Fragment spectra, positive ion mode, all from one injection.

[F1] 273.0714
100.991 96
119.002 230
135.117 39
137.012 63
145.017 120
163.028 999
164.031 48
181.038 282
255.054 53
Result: Reads as calcium adduct ion (CaC8H17N4O2S+). Estimated probability 0.55. Eluted at 111 s.

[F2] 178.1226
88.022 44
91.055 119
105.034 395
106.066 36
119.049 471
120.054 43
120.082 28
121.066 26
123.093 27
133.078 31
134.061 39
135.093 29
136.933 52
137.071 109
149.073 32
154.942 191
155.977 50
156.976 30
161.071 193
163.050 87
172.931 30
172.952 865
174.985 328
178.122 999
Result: Ion formula probably C11H16NO+. Eluted at 95 s.

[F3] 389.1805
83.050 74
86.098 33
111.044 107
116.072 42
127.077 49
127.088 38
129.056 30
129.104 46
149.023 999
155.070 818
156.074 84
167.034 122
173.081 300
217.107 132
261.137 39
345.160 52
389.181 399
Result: [M+H]+ of C18H28O9; best candidate, uncertain: 1,4,7,14,17-pentaoxacyclotricosane-8,13,18,23-tetrone, O=C1CCCCC(=O)OCCOC(=O)CCCCC(=O)OCCOCCO1. Estimated probability 0.64. Eluted at 94 s.
Assigned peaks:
- 389.181: C18H29O9+ precursor
- 217.107: C10H17O5+ loss of C8H12O4
- 173.081: C8H13O4+
- 167.034: C8H7O4+
- 149.023: C8H5O3+
- 111.044: C6H7O2+
Ranked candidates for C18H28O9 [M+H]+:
- 1,4,7,14,17-pentaoxacyclotricosane-8,13,18,23-tetrone, O=C1CCCCC(=O)OCCOC(=O)CCCCC(=O)OCCOCCO1: 64%
- other: 36%

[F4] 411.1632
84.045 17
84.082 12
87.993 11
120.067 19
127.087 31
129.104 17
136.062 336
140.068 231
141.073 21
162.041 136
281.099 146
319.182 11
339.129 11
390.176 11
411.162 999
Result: Likely formula C16H22N6O7 ([M+H]+, ion C16H23N6O7+). Estimated probability 0.77. Eluted at 102 s.
Assigned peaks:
- 411.162: C16H23N6O7+ precursor
- 281.099: C10H13N6O4+ loss of C6H10O3
- 162.041: C6H4N5O+
- 136.062: C5H6N5+
- 127.087: C6H11N2O+
- 120.067: C4H10NO3+
- 84.045: C4H6NO+
Ranked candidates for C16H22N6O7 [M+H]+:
- CCC1OC(n2cnc3c(NC(=O)NC(C(=O)O)C(C)O)ncnc32)C(O)C1O (in silico): 13%
- other: 87%

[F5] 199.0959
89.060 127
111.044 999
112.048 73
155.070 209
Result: Ion formula probably C10H15O4+. Estimated probability 0.69. Eluted at 115 s.
Assigned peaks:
- 111.044: C6H7O2+ loss of C4H8O2
- 89.060: C4H9O2+ loss of C6H6O2

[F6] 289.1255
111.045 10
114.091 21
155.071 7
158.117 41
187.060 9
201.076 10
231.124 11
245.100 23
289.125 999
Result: Ion formula C11H22NaO7+; adduct and structure open. This ion alone may not settle the call. Eluted at 106 s.

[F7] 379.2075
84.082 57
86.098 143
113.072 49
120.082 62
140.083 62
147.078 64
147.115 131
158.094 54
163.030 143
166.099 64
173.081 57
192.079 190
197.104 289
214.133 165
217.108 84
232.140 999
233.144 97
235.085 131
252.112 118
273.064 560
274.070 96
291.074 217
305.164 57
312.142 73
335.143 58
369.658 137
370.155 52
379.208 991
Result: Ion formula probably C17H27N6O4+. A better scan would help confirm this. Estimated probability 0.60. Eluted at 116 s.
Assigned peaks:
- 379.208: C17H27N6O4+ precursor
- 252.112: C12H16N2O4+•
- 235.085: C12H13NO4+•
- 232.140: C8H18N5O3+ loss of C9H9NO
- 217.108: C11H13N4O+ loss of C6H14N2O3
- 197.104: C8H13N4O2+ loss of C9H14N2O2
- 192.079: C11H12O3+•
- 173.081: C8H13O4+
- 147.078: C5H11N2O3+
- 140.083: C6H10N3O+
- 120.082: C8H10N+
- 84.082: C5H10N+
Ranked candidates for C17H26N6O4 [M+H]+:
- Gly-Arg-Phe, NCC(=O)NC(CCCN=C(N)N)C(=O)NC(Cc1ccccc1)C(=O)O: 38%
- other: 62%

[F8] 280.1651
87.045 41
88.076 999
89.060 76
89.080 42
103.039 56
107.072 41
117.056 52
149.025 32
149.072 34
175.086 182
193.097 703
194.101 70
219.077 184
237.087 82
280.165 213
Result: Ion formula probably C14H22N3O3+. Estimated probability 0.52. Eluted at 108 s.
Assigned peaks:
- 280.165: C14H22N3O3+ precursor
- 193.097: C10H13N2O2+ loss of C4H9NO
- 175.086: C10H11N2O+ loss of C4H11NO2
- 103.039: C4H7O3+ loss of C10H15N3
- 88.076: C4H10NO+ loss of C10H12N2O2
- 87.045: C4H7O2+ loss of C10H15N3O

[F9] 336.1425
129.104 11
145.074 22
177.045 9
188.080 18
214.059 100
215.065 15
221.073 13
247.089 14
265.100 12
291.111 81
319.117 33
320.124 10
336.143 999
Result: Ion formula probably C16H19N5NaO2+. A better scan would help confirm this. Estimated probability 0.70. Eluted at 105 s.
Assigned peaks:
- 336.143: C16H19N5NaO2+ precursor
- 320.124: C16H17N4NaO2+•
- 319.117: C16H16N4NaO2+ loss of NH3
- 214.059: C9H9N3NaO2+ loss of C7H10N2
- 188.080: C8H11N3NaO+ loss of C8H8N2O
- 145.074: C7H10N2Na+ loss of C9H9N3O2

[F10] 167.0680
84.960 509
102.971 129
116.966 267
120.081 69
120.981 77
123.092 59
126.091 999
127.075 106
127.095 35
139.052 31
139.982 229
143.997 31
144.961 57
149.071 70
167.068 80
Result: No formula scored well. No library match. Eluted at 98 s.

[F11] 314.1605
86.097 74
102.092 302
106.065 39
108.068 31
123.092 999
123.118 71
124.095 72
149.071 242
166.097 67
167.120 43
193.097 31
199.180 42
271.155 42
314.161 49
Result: Fragments with one fitting formula: 166.097 C8H12N3O+, 123.092 C7H11N2+, 102.092 C5H12NO+, 86.097 C5H12N+. Tentative formulas, best first: C16H20N5O2+, score 0.12. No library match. Eluted at 103 s.

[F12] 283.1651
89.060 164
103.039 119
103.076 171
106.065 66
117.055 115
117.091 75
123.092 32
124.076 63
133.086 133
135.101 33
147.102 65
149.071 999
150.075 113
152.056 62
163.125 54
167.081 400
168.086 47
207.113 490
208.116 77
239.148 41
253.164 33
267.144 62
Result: Ion formula probably C14H23N2O4+. Estimated probability 0.53. Eluted at 108 s.
Assigned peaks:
- 207.113: C11H15N2O2+ loss of C3H8O2
- 167.081: C8H11N2O2+ loss of C6H12O2
- 149.071: C8H9N2O+ loss of C6H14O3
- 147.102: C7H15O3+ loss of C7H8N2O
- 124.076: C7H10NO+ loss of C7H13NO3
- 117.091: C6H13O2+ loss of C8H10N2O2
- 117.055: C5H9O3+ loss of C9H14N2O
- 106.065: C7H8N+ loss of C7H15NO4
- 103.076: C5H11O2+ loss of C9H12N2O2
- 103.039: C4H7O3+ loss of C10H16N2O

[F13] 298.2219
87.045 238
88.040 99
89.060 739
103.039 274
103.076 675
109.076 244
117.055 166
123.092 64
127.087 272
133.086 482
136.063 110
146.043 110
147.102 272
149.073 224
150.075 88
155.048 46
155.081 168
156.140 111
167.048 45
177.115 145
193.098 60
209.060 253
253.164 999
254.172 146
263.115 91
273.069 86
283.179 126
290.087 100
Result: Ion formula probably C13H32NO6+. Estimated probability 0.57. Eluted at 105 s.
Assigned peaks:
- 253.164: C11H25O6+ loss of C2H7N
- 147.102: C7H15O3+ loss of C6H17NO3
- 117.055: C5H9O3+ loss of C8H23NO3
- 103.076: C5H11O2+ loss of C8H21NO4
- 103.039: C4H7O3+ loss of C9H25NO3
- 89.060: C4H9O2+
- 87.045: C4H7O2+

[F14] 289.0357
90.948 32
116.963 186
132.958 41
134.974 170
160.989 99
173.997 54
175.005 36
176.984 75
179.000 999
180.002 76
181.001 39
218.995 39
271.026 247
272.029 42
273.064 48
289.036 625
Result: Likely metal adduct ion. Estimated probability 0.61. Eluted at 115 s.

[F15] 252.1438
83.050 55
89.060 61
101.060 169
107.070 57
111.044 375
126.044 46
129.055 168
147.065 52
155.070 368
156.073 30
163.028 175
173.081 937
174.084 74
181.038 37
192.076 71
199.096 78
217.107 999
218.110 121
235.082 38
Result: [M+NH4]+ of C10H18O6; a weak lead is 6-[2-(2-hydroxyethoxy)ethoxy]-6-oxohexanoic acid, O=C(O)CCCCC(=O)OCCOCCO or something close to it. Estimated probability 0.52. Eluted at 117 s.
Assigned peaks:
- 217.107: C10H17O5+ loss of H2O + NH3
- 199.096: C10H15O4+ loss of 2 H2O + NH3
- 173.081: C8H13O4+ loss of C2H9NO2
- 147.065: C6H11O4+ loss of C4H11NO2
- 129.055: C6H9O3+ loss of C4H13NO3
- 111.044: C6H7O2+ loss of C4H15NO4
- 107.070: C4H11O3+ loss of C6H11NO3
- 101.060: C5H9O2+ loss of C5H13NO4
- 89.060: C4H9O2+ loss of C6H13NO4
- 83.050: C5H7O+ loss of C5H15NO5
Ranked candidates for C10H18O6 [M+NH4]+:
- 6-[2-(2-hydroxyethoxy)ethoxy]-6-oxohexanoic acid, O=C(O)CCCCC(=O)OCCOCCO: 41%
- bis(2-hydroxyethyl) hexanedioate, O=C(CCCCC(=O)OCCO)OCCO: 22%
- bis(2-hydroxyethyl) 3-methylpentanedioate, CC(CC(=O)OCCO)CC(=O)OCCO: 4%
- other: 33%

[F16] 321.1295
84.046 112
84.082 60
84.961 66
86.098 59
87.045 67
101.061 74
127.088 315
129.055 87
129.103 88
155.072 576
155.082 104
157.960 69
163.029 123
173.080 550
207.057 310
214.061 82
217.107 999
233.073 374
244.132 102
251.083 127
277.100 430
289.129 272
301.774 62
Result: Fragments with one fitting formula: 129.103 C6H13N2O+, 87.045 C4H7O2+, 86.098 C5H12N+, 84.082 C5H10N+. No formula scored well. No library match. Eluted at 96 s.

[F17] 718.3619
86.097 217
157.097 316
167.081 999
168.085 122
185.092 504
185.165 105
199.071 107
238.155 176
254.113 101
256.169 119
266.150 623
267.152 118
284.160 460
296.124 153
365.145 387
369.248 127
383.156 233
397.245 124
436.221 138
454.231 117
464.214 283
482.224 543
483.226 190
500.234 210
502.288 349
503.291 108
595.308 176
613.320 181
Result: Likely formula C30H51N7O13 ([M+H]+, ion C30H52N7O13+). Estimated probability 0.74. Eluted at 116 s.
Assigned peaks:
- 613.320: C27H45N6O10+ loss of C3H7NO3
- 296.124: C13H18N3O5+
- 284.160: C13H22N3O4+
- 238.155: C12H20N3O2+
- 199.071: C8H11N2O4+
- 185.165: C10H21N2O+
- 185.092: C8H13N2O3+
- 167.081: C8H11N2O2+
- 157.097: C7H13N2O2+
- 86.097: C5H12N+

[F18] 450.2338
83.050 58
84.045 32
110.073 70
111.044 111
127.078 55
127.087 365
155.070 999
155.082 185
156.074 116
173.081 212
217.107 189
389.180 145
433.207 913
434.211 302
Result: [M+NH4]+ of C20H32O10, probably 1,4,7,14,17,20-hexaoxacyclohexacosane-8,13,21,26-tetrone, O=C1CCCCC(=O)OCCOCCOC(=O)CCCCC(=O)OCCOCCO1. Estimated probability 0.72. Eluted at 101 s.
Assigned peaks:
- 433.207: C20H33O10+ loss of NH3
- 389.180: C18H29O9+ loss of C2H7NO
- 217.107: C10H17O5+
- 173.081: C8H13O4+
- 111.044: C6H7O2+
Ranked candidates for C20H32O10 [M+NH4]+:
- 1,4,7,14,17,20-hexaoxacyclohexacosane-8,13,21,26-tetrone, O=C1CCCCC(=O)OCCOCCOC(=O)CCCCC(=O)OCCOCCO1: 72%
- other: 28%

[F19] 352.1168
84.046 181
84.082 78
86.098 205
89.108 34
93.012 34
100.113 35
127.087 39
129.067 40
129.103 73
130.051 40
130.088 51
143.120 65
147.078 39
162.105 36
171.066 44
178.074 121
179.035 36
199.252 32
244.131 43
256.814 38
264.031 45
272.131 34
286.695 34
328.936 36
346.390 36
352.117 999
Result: Fragments with one fitting formula: 130.051 C5H8NO3+, 129.103 C6H13N2O+, 127.087 C6H11N2O+, 100.113 C6H14N+, 89.108 C4H13N2+. No formula scored well. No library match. Eluted at 108 s.

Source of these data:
Sample origin: Homo sapiens
Mass spectrometer: Q Exactive
Preparation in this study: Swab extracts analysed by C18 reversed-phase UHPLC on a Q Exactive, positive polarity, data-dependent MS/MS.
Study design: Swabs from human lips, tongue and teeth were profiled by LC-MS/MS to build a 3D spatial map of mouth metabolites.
Material: mouth swab
Method: C18 RP-UHPLC, Q Exactive, positive mode
Project: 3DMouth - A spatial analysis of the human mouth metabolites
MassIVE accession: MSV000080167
